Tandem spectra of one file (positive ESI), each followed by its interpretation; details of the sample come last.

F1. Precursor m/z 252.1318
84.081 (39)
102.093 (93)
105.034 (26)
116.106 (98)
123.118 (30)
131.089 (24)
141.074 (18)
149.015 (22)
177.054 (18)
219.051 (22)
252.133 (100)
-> Small ions: 84.081 C5H10N+. Ranked ion formulas (unconfirmed): C12H18N3O3+ 0.10. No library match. RT 155 s.

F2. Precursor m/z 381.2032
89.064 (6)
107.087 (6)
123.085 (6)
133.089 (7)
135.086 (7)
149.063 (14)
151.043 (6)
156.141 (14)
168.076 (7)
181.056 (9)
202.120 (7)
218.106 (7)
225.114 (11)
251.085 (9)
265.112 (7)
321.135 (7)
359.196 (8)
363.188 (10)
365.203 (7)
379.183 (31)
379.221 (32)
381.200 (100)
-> Small ions: 107.087 C8H11+. No confident formula. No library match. RT 218 s.

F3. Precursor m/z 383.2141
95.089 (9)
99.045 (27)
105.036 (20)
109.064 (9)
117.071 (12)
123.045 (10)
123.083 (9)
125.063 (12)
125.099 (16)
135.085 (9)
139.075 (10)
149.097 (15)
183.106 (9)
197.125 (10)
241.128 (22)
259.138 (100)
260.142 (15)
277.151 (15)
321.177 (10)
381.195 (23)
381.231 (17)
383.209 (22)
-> No confident formula. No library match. RT 264 s.

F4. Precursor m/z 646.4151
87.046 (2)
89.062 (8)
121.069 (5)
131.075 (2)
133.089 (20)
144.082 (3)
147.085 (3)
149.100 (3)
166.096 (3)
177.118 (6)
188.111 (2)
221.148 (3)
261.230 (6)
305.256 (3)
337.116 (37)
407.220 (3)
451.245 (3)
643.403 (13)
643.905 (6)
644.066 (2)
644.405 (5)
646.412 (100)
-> Small ions: 89.062 C4H9O2+. No confident formula. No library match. RT 438 s.

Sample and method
Species: Homo sapiens
MS platform: maXis
Preparation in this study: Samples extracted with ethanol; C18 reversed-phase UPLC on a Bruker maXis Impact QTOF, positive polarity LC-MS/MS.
Run details: material: oral cavity swab; clinical group: healthy late preterm infant; method: C18 RP-UPLC maXis Impact positive mode
Repository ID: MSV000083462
